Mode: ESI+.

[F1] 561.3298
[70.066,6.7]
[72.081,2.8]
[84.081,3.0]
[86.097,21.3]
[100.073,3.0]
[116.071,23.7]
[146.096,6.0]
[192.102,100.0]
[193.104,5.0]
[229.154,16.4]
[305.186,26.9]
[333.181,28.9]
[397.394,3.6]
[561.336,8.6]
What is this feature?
Best ion formula, uncertain: C29H45N4O7+. Confidence 0.62. Elutes at 3.6 min.
Peak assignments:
- 70.066 = C4H8N+
- 86.097 = C5H12N+
- 116.071 = C5H10NO2+
- 146.096 = C10H12N+
- 192.102 = C11H14NO2+
- 229.154 = C11H21N2O3+
- 305.186 = C17H25N2O3+
- 333.181 = C18H25N2O4+

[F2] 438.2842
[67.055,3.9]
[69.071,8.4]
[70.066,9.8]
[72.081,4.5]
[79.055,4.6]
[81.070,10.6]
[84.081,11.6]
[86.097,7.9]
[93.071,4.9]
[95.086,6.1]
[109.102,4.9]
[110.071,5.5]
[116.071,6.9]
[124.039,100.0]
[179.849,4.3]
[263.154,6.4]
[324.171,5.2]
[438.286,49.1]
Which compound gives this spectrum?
Best ion formula, uncertain: C24H40NO6+. This spectrum alone may not be enough to confirm it. Confidence 0.65. Elutes at 3.7 min.
Peak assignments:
- 69.071 = C5H9+
- 79.055 = C6H7+
- 81.070 = C6H9+
- 93.071 = C7H9+
- 95.086 = C7H11+
- 109.102 = C8H13+
- 438.286 = C24H40NO6+ precursor

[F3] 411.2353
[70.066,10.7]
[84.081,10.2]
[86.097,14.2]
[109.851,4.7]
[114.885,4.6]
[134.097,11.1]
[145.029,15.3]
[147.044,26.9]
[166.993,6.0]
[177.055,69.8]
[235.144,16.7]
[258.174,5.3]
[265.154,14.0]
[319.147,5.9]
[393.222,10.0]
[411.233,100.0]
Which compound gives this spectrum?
By mass alone: 134.097 C9H12N+, 86.097 C5H12N+, 84.081 C5H10N+, 70.066 C4H8N+. Often a marker: 86.097 (leucine or isoleucine immonium), 70.066 (proline immonium); isomers are possible. Elutes at 3.7 min.

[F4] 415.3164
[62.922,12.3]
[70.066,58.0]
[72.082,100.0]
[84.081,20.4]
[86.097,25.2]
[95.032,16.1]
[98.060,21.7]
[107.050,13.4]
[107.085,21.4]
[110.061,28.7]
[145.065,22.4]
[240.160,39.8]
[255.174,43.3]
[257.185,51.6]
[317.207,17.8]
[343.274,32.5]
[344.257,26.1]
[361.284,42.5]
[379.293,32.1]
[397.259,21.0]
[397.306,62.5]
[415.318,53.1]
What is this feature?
Likely formula C22H42N2O5 ([M+H]+, ion C22H43N2O5+). Confidence 0.84. Elutes at 3.8 min.
Peak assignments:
- 70.066 = C4H8N+
- 72.082 = C4H10N+
- 84.081 = C5H10N+
- 86.097 = C5H12N+
- 98.060 = C5H8NO+
- 107.050 = C7H7O+
- 107.085 = C8H11+
- 110.061 = C6H8NO+
- 145.065 = C10H9O+
- 240.160 = C13H22NO3+
- 317.207 = C15H29N2O5+ (loss of C7H14)
- 343.274 = C22H35N2O+ (loss of H8O4)
- 397.306 = C22H41N2O4+ (loss of H2O)
- 415.318 = C22H43N2O5+ precursor

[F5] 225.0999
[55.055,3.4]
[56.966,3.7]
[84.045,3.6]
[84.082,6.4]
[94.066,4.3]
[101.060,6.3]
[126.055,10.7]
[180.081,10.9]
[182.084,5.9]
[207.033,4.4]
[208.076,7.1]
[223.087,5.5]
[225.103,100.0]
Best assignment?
Best ion formula, uncertain: C14H13N2O+. Elutes at 3.6 min.

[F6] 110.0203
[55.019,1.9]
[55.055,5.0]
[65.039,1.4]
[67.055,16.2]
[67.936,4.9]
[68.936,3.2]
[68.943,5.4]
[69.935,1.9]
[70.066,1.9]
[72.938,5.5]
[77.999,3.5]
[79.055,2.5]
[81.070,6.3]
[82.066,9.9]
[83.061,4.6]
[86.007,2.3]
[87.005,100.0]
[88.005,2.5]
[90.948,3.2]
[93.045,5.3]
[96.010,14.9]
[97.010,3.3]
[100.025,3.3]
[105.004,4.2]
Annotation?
Probably not a sample metabolite as such: magnesium adduct ion, MgC2H4N3O+. This scan alone may not settle the call. Confidence 0.90. Elutes at 3.6 min.

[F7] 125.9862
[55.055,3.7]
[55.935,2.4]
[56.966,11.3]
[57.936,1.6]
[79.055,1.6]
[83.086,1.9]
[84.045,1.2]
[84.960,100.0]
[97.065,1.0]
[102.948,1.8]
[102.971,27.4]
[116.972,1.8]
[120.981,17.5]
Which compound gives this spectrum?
Probably not a sample metabolite as such: calcium adduct ion, CaC3H4NO2+. Confidence 0.65. Elutes at 3.6 min.

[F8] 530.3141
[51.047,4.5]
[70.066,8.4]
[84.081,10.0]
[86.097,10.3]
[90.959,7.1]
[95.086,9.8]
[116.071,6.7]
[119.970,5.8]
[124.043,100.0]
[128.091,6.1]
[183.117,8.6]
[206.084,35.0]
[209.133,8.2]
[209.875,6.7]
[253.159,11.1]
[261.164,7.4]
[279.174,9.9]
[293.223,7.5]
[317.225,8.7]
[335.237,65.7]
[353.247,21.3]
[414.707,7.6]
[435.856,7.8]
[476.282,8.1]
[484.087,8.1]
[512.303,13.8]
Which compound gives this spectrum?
Best ion formula, uncertain: C27H48NO7S+. This spectrum alone may not be enough to confirm it. Confidence 0.59. Elutes at 3.7 min.
Peak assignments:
- 70.066 = C4H8N+
- 84.081 = C5H10N+
- 86.097 = C5H12N+
- 95.086 = C7H11+
- 116.071 = C5H10NO2+
- 124.043 = C3H10NO2S+
- 183.117 = C14H15+
- 206.084 = C8H16NO3S+
- 209.133 = C16H17+
- 253.159 = C18H21O+
- 261.164 = C20H21+
- 279.174 = C20H23O+
- 335.237 = C24H31O+
- 353.247 = C24H33O2+
- 476.282 = C27H42NO4S+ (loss of 3 H2O)
- 512.303 = C27H46NO6S+ (loss of H2O)

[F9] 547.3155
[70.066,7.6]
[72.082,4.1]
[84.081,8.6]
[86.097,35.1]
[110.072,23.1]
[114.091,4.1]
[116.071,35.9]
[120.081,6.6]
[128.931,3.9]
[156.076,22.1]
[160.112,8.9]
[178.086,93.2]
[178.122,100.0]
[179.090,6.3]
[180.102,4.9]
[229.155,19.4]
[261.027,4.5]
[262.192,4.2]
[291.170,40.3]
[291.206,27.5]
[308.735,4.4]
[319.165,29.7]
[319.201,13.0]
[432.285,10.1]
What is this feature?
By mass alone: 160.112 C11H14N+, 120.081 C8H10N+, 116.071 C5H10NO2+, 110.072 C5H8N3+, 86.097 C5H12N+, 84.081 C5H10N+, 70.066 C4H8N+. Often a marker: 110.072 (histidine immonium), 86.097 (leucine or isoleucine immonium); isomers are possible. Elutes at 3.6 min.

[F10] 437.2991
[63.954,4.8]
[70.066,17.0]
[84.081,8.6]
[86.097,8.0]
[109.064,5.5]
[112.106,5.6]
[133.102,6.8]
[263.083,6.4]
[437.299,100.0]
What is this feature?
Likely formula C22H42N2O5 ([M+Na]+, ion C22H42N2NaO5+). This ion alone may not settle the call. Confidence 0.81. Elutes at 3.8 min.
Peak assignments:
- 70.066 = C4H8N+
- 84.081 = C5H10N+
- 86.097 = C5H12N+
- 109.064 = C7H9O+
- 133.102 = C10H13+
- 437.299 = C22H42N2NaO5+ precursor

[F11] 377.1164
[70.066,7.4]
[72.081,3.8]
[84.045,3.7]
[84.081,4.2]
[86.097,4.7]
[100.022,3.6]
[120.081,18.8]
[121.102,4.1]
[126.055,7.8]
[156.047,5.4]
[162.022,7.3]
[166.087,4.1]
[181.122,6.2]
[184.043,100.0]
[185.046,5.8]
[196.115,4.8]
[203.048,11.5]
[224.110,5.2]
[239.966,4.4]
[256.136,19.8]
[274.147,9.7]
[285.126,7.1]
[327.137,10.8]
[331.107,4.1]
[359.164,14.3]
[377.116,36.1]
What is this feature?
By mass alone: 126.055 C6H8NO2+, 120.081 C8H10N+, 70.066 C4H8N+. Often a marker: 120.081 (phenylalanine immonium); isomers are possible. Elutes at 3.6 min.

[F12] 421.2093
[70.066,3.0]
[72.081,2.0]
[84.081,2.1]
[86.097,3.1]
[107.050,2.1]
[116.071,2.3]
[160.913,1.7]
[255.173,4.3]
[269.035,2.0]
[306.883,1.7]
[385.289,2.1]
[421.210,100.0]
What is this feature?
Best ion formula, uncertain: C23H30N2NaO4+. Confidence 0.72. Elutes at 3.7 min.
Peak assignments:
- 70.066 = C4H8N+
- 72.081 = C4H10N+
- 84.081 = C5H10N+
- 86.097 = C5H12N+
- 107.050 = C7H7O+
- 116.071 = C5H10NO2+
- 421.210 = C23H30N2NaO4+ precursor

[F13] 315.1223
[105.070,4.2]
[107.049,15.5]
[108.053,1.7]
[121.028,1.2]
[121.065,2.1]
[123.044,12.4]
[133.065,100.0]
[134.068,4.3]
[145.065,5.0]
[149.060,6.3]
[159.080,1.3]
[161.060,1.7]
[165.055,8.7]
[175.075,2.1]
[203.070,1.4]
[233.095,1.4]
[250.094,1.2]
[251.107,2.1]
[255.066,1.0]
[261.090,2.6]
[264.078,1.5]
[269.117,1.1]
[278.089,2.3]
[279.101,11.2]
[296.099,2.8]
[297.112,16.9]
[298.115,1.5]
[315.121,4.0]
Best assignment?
[M+H]+ of C18H18O5; a weak lead is 6-Hydroxyenterolactone, O=C1OCC(Cc2cccc(O)c2)C1Cc1cc(O)ccc1O or something close to it. Confidence 0.52. Elutes at 3.6 min.
Peak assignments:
- 105.070 = C8H9+
- 107.049 = C7H7O+
- 123.044 = C7H7O2+
- 133.065 = C9H9O+
- 145.065 = C10H9O+
- 149.060 = C9H9O2+
- 165.055 = C9H9O3+
- 279.101 = C18H15O3+ (loss of 2 H2O)
- 297.112 = C18H17O4+ (loss of H2O)
- 315.121 = C18H19O5+ precursor
Ranked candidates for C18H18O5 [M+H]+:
- 5-Hydroxyenterolactone, O=C1OCC(Cc2cccc(O)c2)C1Cc1cc(O)cc(O)c1 (0.26)
- 4'-Hydroxyenterolactone, O=C1OCC(Cc2ccc(O)c(O)c2)C1Cc1cccc(O)c1 (0.10)
- 4-Hydroxyenterolactone, O=C1OCC(Cc2cccc(O)c2)C1Cc1ccc(O)c(O)c1 (0.08)
- 6'-Hydroxyenterolactone, O=C1OCC(Cc2cc(O)ccc2O)C1Cc1cccc(O)c1 (0.04)
- 6-Hydroxyenterolactone, O=C1OCC(Cc2cccc(O)c2)C1Cc1cc(O)ccc1O (0.04)
- other (0.48)

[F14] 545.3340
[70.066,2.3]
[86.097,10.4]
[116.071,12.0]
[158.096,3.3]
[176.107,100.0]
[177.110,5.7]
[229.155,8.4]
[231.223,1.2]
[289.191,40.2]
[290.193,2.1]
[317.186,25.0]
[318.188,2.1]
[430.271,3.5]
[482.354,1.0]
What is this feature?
Likely formula C29H44N4O6 ([M+H]+, ion C29H45N4O6+). Confidence 0.79. Elutes at 3.7 min.
Peak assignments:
- 86.097 = C5H12N+
- 116.071 = C5H10NO2+
- 176.107 = C11H14NO+
- 229.155 = C11H21N2O3+
- 289.191 = C17H25N2O2+
- 317.186 = C18H25N2O3+

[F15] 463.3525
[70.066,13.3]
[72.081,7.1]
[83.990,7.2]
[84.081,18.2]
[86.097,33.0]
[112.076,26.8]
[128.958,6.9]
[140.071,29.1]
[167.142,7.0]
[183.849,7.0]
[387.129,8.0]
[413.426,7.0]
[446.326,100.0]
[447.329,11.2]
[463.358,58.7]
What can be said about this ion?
Formula candidates: C27H47N2O4+, score 0.95. If C27H47N2O4+: main product ions: 446.326 C27H44NO4+, 140.071 C7H10NO2+, 112.076 C6H10NO+, 86.097 C5H12N+, 84.081 C5H10N+, 72.081 C4H10N+, 70.066 C4H8N+. Precursor loses NH3 to 446.326. Elutes at 3.7 min.

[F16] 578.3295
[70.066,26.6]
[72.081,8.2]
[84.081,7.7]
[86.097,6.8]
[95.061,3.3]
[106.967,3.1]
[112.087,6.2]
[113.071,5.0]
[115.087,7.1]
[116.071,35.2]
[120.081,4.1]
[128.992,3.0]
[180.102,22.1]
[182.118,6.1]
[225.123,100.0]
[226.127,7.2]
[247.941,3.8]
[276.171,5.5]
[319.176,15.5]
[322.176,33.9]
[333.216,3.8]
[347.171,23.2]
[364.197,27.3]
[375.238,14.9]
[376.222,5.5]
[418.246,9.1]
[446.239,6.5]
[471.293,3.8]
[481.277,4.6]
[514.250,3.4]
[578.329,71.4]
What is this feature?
By mass alone: 116.071 C5H10NO2+, 115.087 C5H11N2O+, 112.087 C5H10N3+, 86.097 C5H12N+, 84.081 C5H10N+, 72.081 C4H10N+, 70.066 C4H8N+. Often a marker: 70.066 (proline immonium); isomers are possible. Elutes at 3.6 min.

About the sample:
Organism or sample type: Rattus norvegicus
Mass spectrometer: Q Exactive
Sample: material: feces; time: time point 1; strain: Sprague Dawley; latitude and longitude as deposited: 42.06 N, 87.67 W; extract: methanol-water methanol-water (1:1); method: C18 reverse phase, positive mode, Q Exactive; treatment: control diet
Dataset: ONR Primary - Stool and Plasma
